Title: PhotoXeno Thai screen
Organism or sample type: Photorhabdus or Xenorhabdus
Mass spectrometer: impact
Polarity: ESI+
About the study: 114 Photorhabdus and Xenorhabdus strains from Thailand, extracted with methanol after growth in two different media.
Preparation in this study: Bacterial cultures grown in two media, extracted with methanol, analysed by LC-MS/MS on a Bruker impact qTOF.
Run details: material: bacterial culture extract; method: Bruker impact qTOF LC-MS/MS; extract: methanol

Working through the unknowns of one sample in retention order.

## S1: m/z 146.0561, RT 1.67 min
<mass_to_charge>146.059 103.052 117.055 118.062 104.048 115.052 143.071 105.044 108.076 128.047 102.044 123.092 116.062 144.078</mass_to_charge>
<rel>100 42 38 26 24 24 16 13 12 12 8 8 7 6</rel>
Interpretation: Neutral losses: CO to 118.062, HNCO to 103.052. Formula: undetermined. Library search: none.

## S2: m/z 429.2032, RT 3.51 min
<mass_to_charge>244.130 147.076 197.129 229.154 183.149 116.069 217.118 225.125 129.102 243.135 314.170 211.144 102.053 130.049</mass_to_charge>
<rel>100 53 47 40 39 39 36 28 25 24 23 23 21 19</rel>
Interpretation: By mass alone: 116.069 C5H10NO2+, 102.053 C4H8NO2+. Formula candidates: C20H33N2O6S+ (100% of fragment height). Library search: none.

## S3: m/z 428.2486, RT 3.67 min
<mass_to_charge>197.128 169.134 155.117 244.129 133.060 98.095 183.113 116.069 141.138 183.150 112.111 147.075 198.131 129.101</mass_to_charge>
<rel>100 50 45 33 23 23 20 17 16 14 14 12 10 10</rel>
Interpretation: By mass alone: 141.138 C8H17N2+, 116.069 C5H10NO2+, 112.111 C7H14N+, 98.095 C6H12N+. Formula: undetermined. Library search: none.

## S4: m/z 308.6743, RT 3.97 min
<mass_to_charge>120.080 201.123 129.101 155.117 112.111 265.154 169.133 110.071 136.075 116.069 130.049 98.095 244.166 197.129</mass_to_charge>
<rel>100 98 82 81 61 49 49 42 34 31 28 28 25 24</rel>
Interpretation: By mass alone: 98.095 C6H12N+. Formula: undetermined. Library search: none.

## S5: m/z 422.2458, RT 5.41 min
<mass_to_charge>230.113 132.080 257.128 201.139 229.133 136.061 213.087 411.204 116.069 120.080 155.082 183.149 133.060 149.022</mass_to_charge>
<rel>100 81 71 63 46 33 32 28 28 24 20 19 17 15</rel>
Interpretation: By mass alone: 116.069 C5H10NO2+. Formula: undetermined. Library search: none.

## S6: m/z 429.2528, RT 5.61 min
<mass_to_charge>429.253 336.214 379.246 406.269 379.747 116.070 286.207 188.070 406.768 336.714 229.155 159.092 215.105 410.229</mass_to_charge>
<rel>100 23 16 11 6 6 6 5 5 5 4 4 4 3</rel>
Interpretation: By mass alone: 116.070 C5H10NO2+. Formula: undetermined. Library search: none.

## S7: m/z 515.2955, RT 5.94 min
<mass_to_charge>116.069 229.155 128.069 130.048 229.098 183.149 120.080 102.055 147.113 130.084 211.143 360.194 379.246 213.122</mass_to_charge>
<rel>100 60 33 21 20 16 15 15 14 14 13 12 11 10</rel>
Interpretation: By mass alone: 116.069 C5H10NO2+, 102.055 C4H8NO2+. Formula: undetermined. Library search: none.

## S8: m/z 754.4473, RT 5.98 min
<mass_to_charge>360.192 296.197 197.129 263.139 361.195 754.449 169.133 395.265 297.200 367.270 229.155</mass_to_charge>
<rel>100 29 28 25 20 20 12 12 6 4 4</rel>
<ann>"" "" "C10H17N2O2+" "" "" "C39H60N7O8+ (precursor)" "C9H17N2O+" "" "" "" ""</ann>
Interpretation: Likely formula C39H59N7O8 ([M+H]+, ion C39H60N7O8+). Class: Polypeptides. Estimated probability 0.89.
Candidates for C39H59N7O8 [M+H]+, with the chance of each: CC(C)C(N)C(=O)N1CCCC1C(=O)NC(C(=O)NC(C(=O)N1CCCC1C(=O)N1CCCC1C(=O)NC(Cc1ccccc1)C(=O)O)C(C)C)C(C)C (in silico), p=0.12 | none of these, p=0.88

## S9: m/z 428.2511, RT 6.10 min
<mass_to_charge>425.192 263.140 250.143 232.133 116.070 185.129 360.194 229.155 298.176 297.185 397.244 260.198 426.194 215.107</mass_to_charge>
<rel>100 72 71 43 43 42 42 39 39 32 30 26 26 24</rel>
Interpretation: By mass alone: 116.070 C5H10NO2+. Formula: undetermined. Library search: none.

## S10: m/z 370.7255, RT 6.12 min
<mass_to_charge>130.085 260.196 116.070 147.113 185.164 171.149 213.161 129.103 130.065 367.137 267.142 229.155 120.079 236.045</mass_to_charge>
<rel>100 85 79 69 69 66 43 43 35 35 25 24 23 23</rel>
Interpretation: By mass alone: 116.070 C5H10NO2+. Formula: undetermined. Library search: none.

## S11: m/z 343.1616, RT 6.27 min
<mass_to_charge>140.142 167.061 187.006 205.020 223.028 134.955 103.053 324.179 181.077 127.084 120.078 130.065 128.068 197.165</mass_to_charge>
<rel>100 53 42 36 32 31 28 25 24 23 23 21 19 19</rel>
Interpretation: By mass alone: 140.142 C9H18N+. Formula: undetermined. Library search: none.

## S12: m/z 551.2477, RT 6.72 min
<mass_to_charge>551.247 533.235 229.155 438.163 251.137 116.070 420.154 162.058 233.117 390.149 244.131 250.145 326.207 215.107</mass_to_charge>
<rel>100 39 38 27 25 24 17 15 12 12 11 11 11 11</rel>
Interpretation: Neutral losses: H2O to 533.235. By mass alone: 116.070 C5H10NO2+. Formula: undetermined. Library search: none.

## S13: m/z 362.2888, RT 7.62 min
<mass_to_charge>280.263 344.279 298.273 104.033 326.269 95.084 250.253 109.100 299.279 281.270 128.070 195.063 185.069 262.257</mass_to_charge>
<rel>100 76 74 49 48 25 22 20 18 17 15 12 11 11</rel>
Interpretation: Neutral losses: H2O to 344.279, 2 H2O to 326.269, CH2O2 + H2O to 298.273. Formula candidates: C19H40NO5+ (90% of fragment height). If right, neutral C19H39NO5, [M+H]+. If C19H40NO5+: fragment formulas: 344.279 C19H38NO4+, 326.269 C19H36NO3+, 298.273 C18H36NO2+, 280.263 C18H34NO+, 250.253 C17H32N+, 128.070 C6H10NO2+, 109.100 C8H13+, 104.033 C3H6NO3+, 95.084 C7H11+. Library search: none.

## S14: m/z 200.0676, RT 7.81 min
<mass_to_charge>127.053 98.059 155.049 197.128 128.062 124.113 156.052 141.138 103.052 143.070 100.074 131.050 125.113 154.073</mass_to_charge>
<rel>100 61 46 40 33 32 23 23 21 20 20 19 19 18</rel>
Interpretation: Formula candidates: C12H10NO2+ (62% of fragment height). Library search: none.

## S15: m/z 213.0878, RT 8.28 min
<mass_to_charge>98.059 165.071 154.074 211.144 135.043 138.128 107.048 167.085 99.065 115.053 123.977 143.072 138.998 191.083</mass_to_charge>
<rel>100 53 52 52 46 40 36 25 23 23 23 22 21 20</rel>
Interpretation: Tentative composition C14H13O2+. This scan alone may not settle the call. Some main peaks are unassigned, so the spectrum may be mixed.

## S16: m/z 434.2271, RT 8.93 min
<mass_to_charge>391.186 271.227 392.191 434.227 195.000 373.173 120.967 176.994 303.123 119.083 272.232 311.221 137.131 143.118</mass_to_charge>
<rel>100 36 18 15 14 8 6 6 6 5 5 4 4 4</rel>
<ann>"C16H33NaO7P+" "C16H31O3+" "" "C18H38NNaO7P+ (precursor)" "" "C16H31NaO6P+" "C2H2O4P+" "" "" "" "" "" "" ""</ann>
Interpretation: Probably LPE 13:0, C18H38NO7P, as [M+Na]+. Estimated probability 0.79.

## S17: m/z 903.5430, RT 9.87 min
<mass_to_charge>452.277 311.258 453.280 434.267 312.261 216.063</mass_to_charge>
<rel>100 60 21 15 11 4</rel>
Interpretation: Tentative composition C42H85N2O14P2+. Class: Glycerophospholipids. Estimated probability 0.82.

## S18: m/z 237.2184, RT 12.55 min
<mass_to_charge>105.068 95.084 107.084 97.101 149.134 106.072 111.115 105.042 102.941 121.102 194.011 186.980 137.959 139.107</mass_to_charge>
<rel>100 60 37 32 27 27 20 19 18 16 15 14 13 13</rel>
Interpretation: By mass alone: 111.115 C8H15+, 97.101 C7H13+. Formula candidates: C16H29O+ (49% of fragment height). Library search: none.

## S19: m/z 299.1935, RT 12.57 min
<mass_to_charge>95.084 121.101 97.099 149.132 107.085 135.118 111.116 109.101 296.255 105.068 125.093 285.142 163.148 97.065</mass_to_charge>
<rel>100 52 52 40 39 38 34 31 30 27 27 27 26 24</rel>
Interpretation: By mass alone: 163.148 C12H19+, 111.116 C8H15+, 107.085 C8H11+, 97.099 C7H13+. Formula candidates: C15H27N2O4+ (71% of fragment height). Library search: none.

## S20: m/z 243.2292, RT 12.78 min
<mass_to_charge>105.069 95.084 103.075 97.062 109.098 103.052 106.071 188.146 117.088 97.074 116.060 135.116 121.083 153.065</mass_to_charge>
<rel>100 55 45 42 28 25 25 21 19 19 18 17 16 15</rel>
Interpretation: Formula: undetermined. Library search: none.

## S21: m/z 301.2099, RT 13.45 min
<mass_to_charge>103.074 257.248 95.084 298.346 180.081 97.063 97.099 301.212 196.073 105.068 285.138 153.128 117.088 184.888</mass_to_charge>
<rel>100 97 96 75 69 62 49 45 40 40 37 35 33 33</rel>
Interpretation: By mass alone: 97.099 C7H13+. Formula: undetermined. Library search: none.
